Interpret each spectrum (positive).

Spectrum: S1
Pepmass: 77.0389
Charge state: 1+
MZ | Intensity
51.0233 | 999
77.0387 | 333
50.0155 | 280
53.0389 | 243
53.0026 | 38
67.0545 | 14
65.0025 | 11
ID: Composition C6H5+; not identified further. Possibly formed in the source. It comes off at 387 s. Energy setting: 57.
Fragment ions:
  50.0155 C4H2+•
  51.0233 C4H3+ (loss of C2H2)
  77.0387 C6H5+ precursor

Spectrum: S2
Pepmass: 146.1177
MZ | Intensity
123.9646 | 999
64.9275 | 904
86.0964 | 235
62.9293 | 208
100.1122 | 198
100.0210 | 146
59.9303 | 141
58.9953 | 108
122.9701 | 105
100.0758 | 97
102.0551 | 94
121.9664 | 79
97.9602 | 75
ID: Composition C7H16NO2+; not identified further. Much of the strong signal is not assigned to this ion. The spectrum may be mixed. It comes off at 391 s. Energy setting: 57.

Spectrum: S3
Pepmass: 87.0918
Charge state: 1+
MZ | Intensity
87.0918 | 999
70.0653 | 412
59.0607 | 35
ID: Tentatively Piperazine, C1CNCCN1 (C4H10N2, [M+H]+). It comes off at 395 s. Energy setting: 57.
Possible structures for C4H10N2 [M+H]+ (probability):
  Piperazine, C1CNCCN1, p=0.69
  pyrrolidin-3-amine, NC1CCNC1, p=0.04
  something else, p=0.27
Fragment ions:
  59.0607 C2H7N2+ (loss of C2H4)
  70.0653 C4H8N+ (loss of NH3)
  87.0918 C4H11N2+ precursor

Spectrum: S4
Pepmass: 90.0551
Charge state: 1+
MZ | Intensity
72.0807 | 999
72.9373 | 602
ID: Tentative composition C3H8NO2+. A better scan would help confirm this. Much of the strong signal is not assigned to this ion. It comes off at 380 s. Energy setting: 57.

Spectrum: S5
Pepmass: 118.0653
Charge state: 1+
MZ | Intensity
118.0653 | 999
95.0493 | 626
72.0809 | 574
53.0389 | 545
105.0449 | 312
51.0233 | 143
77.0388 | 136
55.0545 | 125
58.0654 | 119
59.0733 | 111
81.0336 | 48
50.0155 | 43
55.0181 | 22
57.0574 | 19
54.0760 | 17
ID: Composition C8H8N+; not identified further. It comes off at 385 s. Energy setting: 57.

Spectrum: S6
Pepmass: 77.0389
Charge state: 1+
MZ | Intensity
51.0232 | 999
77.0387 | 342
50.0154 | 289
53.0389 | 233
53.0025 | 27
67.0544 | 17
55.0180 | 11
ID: Composition C6H5+; not identified further. Possibly formed in the source. It comes off at 392 s. Energy setting: 57.
Fragment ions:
  50.0154 C4H2+•
  51.0232 C4H3+ (loss of C2H2)
  77.0387 C6H5+ precursor

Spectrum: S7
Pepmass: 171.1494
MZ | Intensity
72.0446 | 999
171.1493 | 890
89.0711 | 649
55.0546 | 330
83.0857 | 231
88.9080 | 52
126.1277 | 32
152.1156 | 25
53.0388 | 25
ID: Tentatively 3-Cyclohexyl-1,1-dimethylurea, CN(C)C(=O)NC1CCCCC1 (C9H18N2O, [M+H]+). It comes off at 384 s. Energy setting: 57.
Possible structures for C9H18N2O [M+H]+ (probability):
  3-Cyclohexyl-1,1-dimethylurea, CN(C)C(=O)NC1CCCCC1, p=0.59
  something else, p=0.41
Fragment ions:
  55.0546 C4H7+
  72.0446 C3H6NO+ (loss of C6H13N)
  83.0857 C6H11+ (loss of C3H8N2O)
  89.0711 C3H9N2O+ (loss of C6H10)
  171.1493 C9H19N2O+ precursor

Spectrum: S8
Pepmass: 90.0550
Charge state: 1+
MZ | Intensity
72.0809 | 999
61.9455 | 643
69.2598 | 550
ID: Composition C3H8NO2+; not identified further. A better scan would help confirm this. Much of the strong signal is not assigned to this ion. It comes off at 400 s. Energy setting: 57.

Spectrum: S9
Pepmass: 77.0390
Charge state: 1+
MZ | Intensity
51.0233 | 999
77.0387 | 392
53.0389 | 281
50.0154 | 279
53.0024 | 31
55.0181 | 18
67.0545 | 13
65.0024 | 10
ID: Tentative composition C6H5+. Possibly formed in the source. It comes off at 382 s. Energy setting: 57.
Fragment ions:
  50.0154 C4H2+•
  51.0233 C4H3+ (loss of C2H2)
  77.0387 C6H5+ precursor

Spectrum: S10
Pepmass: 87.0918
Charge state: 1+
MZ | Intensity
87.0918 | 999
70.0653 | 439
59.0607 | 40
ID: Tentatively Piperazine, C1CNCCN1 (C4H10N2, [M+H]+). It comes off at 380 s. Energy setting: 57.
Possible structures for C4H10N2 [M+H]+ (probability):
  Piperazine, C1CNCCN1, p=0.69
  pyrrolidin-3-amine, NC1CCNC1, p=0.04
  something else, p=0.27
Fragment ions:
  59.0607 C2H7N2+ (loss of C2H4)
  70.0653 C4H8N+ (loss of NH3)
  87.0918 C4H11N2+ precursor

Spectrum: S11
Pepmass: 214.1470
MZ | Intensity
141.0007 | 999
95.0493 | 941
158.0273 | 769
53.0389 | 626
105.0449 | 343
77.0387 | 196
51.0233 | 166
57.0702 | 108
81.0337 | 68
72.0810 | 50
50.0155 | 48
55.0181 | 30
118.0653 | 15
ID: Formula: undetermined. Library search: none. The spectrum may be mixed. It comes off at 396 s. Energy setting: 57.

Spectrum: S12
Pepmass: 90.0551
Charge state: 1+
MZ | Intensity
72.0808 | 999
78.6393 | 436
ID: Composition C3H8NO2+; not identified further. A better scan would help confirm this. Much of the strong signal is not assigned to this ion. It comes off at 394 s. Energy setting: 57.

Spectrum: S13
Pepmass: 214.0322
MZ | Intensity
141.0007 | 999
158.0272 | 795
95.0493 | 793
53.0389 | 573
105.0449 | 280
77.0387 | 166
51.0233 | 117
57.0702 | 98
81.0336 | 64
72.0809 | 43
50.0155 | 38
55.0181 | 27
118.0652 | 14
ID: Formula: undetermined. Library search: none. The spectrum may be mixed. It comes off at 396 s. Energy setting: 57.

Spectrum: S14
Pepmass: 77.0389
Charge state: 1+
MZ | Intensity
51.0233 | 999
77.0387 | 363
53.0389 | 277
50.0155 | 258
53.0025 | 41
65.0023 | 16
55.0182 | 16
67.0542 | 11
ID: Tentative composition C6H5+. Possibly formed in the source. It comes off at 397 s. Energy setting: 57.
Fragment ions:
  50.0155 C4H2+•
  51.0233 C4H3+ (loss of C2H2)
  77.0387 C6H5+ precursor

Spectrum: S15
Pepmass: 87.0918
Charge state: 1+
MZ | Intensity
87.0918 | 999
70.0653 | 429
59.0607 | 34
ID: Tentatively Piperazine, C1CNCCN1 (C4H10N2, [M+H]+). It comes off at 390 s. Energy setting: 57.
Possible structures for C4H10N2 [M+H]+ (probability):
  Piperazine, C1CNCCN1, p=0.69
  pyrrolidin-3-amine, NC1CCNC1, p=0.04
  something else, p=0.27
Fragment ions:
  59.0607 C2H7N2+ (loss of C2H4)
  70.0653 C4H8N+ (loss of NH3)
  87.0918 C4H11N2+ precursor

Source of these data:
Organism listed for the study: Eggerthella lenta
Mass spectrometer: Thermo Q Exactive HF hybrid Orbitrap
Run details: arg group: HR; material: Bacterial culture supernatant; strain: c
Dataset: Time course 3: Growth of Eggerthella lenta in defined media with some samples receiving 13C6 stable isotope labeled arginine (intracellular samples)
